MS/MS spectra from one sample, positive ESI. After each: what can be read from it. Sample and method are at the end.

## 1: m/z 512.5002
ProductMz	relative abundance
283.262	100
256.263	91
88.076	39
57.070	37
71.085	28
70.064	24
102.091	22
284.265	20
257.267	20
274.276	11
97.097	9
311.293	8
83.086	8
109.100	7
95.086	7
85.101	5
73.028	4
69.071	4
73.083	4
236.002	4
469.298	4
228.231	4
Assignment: Tentative composition C32H66NO3+. A better scan would help confirm this. RT 3.5 min.
Annotated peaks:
- 311.293 C20H39O2+
- 283.262 C18H35O2+
- 274.276 C16H36NO2+
- 256.263 C16H34NO+
- 109.100 C8H13+
- 102.091 C5H12NO+
- 95.086 C7H11+
- 88.076 C4H10NO+
- 85.101 C6H13+
- 83.086 C6H11+
- 73.028 C3H5O2+
- 71.085 C5H11+
- 70.064 C4H8N+
- 69.071 C5H9+
- 57.070 C4H9+

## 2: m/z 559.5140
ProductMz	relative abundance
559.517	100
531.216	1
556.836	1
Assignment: Tentative composition C34H68N2NaO2+. Another ion of the same compound would help confirm this. RT 3.7 min.

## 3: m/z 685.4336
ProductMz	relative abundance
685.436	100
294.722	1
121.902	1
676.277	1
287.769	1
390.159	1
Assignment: The ion is C42H63NaO4P+. Another ion of the same compound would help confirm this. RT 3.8 min.

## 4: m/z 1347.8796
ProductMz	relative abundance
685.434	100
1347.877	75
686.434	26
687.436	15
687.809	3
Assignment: The ion is C84H126NaO8P2+. Another ion of the same compound would help confirm this. Much of the strong signal is not assigned to this ion. RT 3.8 min.

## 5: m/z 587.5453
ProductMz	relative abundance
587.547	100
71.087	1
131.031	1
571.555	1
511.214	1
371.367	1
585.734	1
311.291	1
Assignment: The ion is C36H72N2NaO2+. Another ion of the same compound would help confirm this. RT 3.9 min.

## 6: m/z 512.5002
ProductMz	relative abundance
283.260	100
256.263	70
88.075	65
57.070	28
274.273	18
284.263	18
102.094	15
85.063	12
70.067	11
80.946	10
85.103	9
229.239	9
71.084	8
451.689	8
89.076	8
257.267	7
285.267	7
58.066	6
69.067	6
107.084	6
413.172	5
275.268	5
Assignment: The ion is C32H66NO3+. Likely class: Fatty Acyls. A better scan would help confirm this. RT 4.0 min.
Structure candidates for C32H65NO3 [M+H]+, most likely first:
- 2-[dodecyl(2-hydroxyethyl)amino]ethyl hexadecanoate, CCCCCCCCCCCCCCCC(=O)OCCN(CCO)CCCCCCCCCCCC (0.12)
- something else (0.88)
Annotated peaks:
- 283.260 C18H35O2+
- 274.273 C16H36NO2+
- 256.263 C16H34NO+
- 107.084 C8H11+
- 88.075 C4H10NO+
- 71.084 C5H11+
- 58.066 C3H8N+
- 57.070 C4H9+

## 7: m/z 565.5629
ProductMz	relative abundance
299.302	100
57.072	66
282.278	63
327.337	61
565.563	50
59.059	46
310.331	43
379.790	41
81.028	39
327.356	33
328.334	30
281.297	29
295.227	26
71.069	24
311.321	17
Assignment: [M+H]+ of C36H72N2O2; a weak lead is N-[2-(hexadecanoylamino)ethyl]octadecanamide, CCCCCCCCCCCCCCCCCC(=O)NCCNC(=O)CCCCCCCCCCCCCCC or something close to it. A better scan would help confirm this. RT 4.0 min.
Structure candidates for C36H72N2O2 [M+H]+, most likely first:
- N-[2-(hexadecanoylamino)ethyl]octadecanamide, CCCCCCCCCCCCCCCCCC(=O)NCCNC(=O)CCCCCCCCCCCCCCC (0.63)
- something else (0.37)
Annotated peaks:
- 565.563 precursor
- 327.337 C20H43N2O+
- 299.302 C18H39N2O+
- 282.278 C18H36NO+
- 59.059 C2H7N2+

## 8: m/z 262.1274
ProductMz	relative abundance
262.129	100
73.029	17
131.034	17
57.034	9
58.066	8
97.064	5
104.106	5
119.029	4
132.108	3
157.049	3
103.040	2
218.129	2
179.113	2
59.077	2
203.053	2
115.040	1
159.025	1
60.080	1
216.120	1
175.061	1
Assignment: Tentative composition C11H20NO6+. A better scan would help confirm this. RT 4.0 min.
Annotated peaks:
- 262.129 precursor
- 203.053 C8H11O6+
- 157.049 C7H9O4+
- 131.034 C5H7O4+
- 115.040 C5H7O3+
- 104.106 C5H14NO+
- 103.040 C4H7O3+
- 97.064 C6H9O+
- 73.029 C3H5O2+
- 60.080 C3H10N+
- 58.066 C3H8N+
- 57.034 C3H5O+

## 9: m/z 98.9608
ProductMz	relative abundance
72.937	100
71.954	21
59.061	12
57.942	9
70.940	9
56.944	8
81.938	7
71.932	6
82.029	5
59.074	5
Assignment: Reads as inorganic or metal-containing ion. RT 4.1 min.

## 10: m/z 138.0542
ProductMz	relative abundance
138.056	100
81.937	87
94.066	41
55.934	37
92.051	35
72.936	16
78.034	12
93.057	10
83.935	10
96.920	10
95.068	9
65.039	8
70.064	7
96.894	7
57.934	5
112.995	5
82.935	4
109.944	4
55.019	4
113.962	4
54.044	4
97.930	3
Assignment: Tentative composition C7H8NO2+. RT 4.1 min.

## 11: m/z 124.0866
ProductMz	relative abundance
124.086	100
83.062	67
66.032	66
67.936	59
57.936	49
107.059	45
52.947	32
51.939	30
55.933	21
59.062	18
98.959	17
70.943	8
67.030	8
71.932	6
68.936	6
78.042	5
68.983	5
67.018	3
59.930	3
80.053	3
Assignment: Tentative composition C6H10N3+. RT 4.1 min.

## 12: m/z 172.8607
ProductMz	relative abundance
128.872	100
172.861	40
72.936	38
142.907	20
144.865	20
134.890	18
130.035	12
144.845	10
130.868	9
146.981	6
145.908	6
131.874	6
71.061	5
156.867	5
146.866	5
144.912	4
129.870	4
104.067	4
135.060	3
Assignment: Reads as inorganic or metal-containing ion. RT 4.2 min.

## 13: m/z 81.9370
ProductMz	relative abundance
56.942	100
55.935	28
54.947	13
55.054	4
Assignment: Reads as inorganic or metal-containing ion. RT 4.5 min.

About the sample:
Sample origin: Antarctic bacteria
Acquired on: Agilent QTOF
Study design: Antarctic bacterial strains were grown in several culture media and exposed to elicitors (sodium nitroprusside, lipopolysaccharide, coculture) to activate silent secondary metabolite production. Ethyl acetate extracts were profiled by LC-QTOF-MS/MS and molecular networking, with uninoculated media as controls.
Treatment: untreated control
Medium: CGA
Data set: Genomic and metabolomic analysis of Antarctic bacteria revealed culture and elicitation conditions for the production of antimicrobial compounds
